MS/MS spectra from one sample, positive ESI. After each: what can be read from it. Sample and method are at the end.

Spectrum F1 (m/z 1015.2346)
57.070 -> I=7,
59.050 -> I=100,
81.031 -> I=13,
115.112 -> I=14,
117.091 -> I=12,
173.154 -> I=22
Low-mass fragments fit 117.091 C6H13O2+, 59.050 C3H7O+, 57.070 C4H9+. Formula: undetermined. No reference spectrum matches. Elutes at 9.3 min.

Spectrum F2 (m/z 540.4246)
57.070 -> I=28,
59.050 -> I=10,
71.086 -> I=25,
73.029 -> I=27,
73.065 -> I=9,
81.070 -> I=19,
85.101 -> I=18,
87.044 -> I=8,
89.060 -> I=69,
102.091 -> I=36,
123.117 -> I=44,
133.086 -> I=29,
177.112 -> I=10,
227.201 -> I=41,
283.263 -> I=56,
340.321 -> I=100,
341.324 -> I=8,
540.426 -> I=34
Best ion formula, uncertain: C31H58NO6+. A better scan would help confirm this. Elutes at 7.5 min.

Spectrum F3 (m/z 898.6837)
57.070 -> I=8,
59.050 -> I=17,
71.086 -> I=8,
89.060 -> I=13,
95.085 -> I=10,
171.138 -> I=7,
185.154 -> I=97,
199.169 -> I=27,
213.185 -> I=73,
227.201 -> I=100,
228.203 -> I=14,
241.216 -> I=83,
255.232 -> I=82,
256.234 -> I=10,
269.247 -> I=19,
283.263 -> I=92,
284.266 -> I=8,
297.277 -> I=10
Low-mass fragments fit 95.085 C7H11+, 89.060 C4H9O2+, 59.050 C3H7O+. Formula: undetermined. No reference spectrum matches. Elutes at 9.5 min.

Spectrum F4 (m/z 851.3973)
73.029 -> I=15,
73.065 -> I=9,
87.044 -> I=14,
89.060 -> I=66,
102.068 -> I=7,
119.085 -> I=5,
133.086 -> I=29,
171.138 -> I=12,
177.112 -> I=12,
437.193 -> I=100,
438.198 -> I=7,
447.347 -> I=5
Low-mass fragments fit 89.060 C4H9O2+, 87.044 C4H7O2+, 73.029 C3H5O2+. Commonly read as 89.060 (polyethylene glycol unit), though other structures fit. Formula: undetermined. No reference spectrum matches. Elutes at 5.5 min.

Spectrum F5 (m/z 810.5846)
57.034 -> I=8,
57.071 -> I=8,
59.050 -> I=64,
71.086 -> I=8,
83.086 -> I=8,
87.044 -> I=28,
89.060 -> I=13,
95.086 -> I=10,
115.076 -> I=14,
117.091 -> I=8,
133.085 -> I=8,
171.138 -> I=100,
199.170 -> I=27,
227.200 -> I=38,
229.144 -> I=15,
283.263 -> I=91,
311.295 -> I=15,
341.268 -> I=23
Low-mass fragments fit 115.076 C6H11O2+, 87.044 C4H7O2+, 59.050 C3H7O+. Formula: undetermined. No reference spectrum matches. Elutes at 9.3 min.

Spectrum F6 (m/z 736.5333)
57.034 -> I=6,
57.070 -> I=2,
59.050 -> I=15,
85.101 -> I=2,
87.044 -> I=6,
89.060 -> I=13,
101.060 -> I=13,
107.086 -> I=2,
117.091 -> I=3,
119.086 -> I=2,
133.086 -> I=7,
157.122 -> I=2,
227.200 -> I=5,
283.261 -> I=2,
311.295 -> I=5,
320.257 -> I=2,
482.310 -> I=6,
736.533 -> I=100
A weak lead: HexCer 34:2;O3, C40H75NO9, [M+Na]+. This ion alone may not settle the call. Elutes at 9.1 min.

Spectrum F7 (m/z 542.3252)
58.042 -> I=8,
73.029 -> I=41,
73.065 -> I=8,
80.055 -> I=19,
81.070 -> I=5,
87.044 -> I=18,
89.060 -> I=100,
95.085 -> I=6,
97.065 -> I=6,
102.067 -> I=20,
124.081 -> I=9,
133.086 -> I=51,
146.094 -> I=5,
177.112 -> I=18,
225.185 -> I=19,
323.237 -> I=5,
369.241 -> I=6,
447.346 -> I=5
Low-mass fragments fit 89.060 C4H9O2+, 87.044 C4H7O2+, 73.029 C3H5O2+. Commonly read as 89.060 (polyethylene glycol unit), though other structures fit. Candidate ion formulas, none certain: C28H49NO7P+ (score 0.28, explains 90%). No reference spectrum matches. Elutes at 5.1 min.

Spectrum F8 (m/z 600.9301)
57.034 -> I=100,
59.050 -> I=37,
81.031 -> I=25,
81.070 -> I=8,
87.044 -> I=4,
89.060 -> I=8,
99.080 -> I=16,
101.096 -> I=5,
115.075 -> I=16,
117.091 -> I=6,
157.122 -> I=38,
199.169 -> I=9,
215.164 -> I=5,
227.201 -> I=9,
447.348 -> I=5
Low-mass fragments fit 157.122 C9H17O2+, 59.050 C3H7O+, 57.034 C3H5O+. Formula: undetermined. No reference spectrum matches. Elutes at 8.6 min.

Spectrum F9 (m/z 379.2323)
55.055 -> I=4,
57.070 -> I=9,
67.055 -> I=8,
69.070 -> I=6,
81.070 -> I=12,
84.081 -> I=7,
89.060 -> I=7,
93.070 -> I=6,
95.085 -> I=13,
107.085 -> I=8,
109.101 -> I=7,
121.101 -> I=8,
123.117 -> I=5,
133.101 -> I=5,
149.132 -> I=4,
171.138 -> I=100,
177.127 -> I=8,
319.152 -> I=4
C18H35O8+; most likely C18H34O8 as [M+H]+. No structure assigned. This ion alone may not settle the call. Elutes at 5.2 min.

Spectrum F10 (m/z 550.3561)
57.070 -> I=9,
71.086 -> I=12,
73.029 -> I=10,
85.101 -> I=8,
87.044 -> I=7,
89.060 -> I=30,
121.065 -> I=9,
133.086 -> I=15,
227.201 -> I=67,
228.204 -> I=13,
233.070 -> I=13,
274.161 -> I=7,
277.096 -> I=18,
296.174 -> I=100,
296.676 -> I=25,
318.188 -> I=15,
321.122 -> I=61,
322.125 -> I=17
Low-mass fragments fit 89.060 C4H9O2+, 73.029 C3H5O2+, 71.086 C5H11+. Commonly read as 89.060 (polyethylene glycol unit), though other structures fit. Formula: undetermined. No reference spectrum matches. Elutes at 6.7 min.

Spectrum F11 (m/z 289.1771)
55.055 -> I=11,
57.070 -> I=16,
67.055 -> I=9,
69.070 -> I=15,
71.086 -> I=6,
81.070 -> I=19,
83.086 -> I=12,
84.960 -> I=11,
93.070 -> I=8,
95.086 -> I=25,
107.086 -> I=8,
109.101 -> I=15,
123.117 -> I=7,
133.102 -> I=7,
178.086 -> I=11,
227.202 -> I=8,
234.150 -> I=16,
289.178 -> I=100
C16H26NaO3+; most likely C16H26O3 as [M+Na]+. No structure assigned. This ion alone may not settle the call. Elutes at 5.8 min.

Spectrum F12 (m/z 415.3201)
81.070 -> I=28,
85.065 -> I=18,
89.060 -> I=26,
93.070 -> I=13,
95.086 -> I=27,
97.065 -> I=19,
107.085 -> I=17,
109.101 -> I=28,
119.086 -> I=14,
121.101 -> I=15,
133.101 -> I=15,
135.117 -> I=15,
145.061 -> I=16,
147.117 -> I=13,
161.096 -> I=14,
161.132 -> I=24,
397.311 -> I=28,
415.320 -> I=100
Precursor loses H2O to 397.311. Low-mass fragments fit 109.101 C8H13+, 95.086 C7H11+, 81.070 C6H9+. Formula: undetermined. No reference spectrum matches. Elutes at 6.2 min.

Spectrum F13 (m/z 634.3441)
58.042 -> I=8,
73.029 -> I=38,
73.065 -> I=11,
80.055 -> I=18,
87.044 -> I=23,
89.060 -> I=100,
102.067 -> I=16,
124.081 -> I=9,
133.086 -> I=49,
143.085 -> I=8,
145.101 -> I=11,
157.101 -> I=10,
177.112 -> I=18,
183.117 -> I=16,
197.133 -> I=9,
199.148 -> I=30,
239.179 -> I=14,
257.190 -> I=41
C30H52NO13+; most likely C30H48O13 as [M+NH4]+. No structure assigned. A better scan would help confirm this. Elutes at 5.6 min.

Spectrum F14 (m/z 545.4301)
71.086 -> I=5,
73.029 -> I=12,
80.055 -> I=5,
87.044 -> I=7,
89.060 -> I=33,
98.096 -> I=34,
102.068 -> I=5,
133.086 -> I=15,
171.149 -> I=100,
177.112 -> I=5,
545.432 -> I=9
Low-mass fragments fit 98.096 C6H12N+, 89.060 C4H9O2+, 73.029 C3H5O2+. Commonly read as 89.060 (polyethylene glycol unit), though other structures fit. Formula: undetermined. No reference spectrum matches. Elutes at 5.5 min.

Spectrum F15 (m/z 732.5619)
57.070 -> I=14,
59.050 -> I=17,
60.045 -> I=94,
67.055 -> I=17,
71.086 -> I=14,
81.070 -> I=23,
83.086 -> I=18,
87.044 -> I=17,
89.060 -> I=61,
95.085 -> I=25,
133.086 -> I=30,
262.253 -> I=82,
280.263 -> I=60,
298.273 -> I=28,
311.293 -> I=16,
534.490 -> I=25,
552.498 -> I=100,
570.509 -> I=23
Precursor loses C6H10O5 to 570.509, C6H12O6 to 552.498. C40H78NO10+; most likely C40H77NO10 as [M+H]+. No structure assigned. Elutes at 8.7 min.

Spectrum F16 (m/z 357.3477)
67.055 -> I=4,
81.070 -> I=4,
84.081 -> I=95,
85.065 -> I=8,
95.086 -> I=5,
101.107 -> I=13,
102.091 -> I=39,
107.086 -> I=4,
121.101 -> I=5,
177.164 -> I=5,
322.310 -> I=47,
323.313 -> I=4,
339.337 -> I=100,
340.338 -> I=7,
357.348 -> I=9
Precursor loses H2O to 339.337, H2O + NH3 to 322.310. Tentatively N-(3-aminopropyl)-12-hydroxyoctadecanamide, CCCCCCC(O)CCCCCCCCCCC(=O)NCCCN or a related isomer (C21H44N2O2, [M+H]+). Elutes at 6.4 min.

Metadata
Species: Homo sapiens
Acquired on: Q Exactive
Study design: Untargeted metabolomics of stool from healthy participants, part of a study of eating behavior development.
This injection: clinical group: healthy; extract: ethanol-water (9:1); method: C18 RP-UHPLC, Q Exactive, positive mode; material: stool
Data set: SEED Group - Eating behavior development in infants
Keywords: Metabolomics
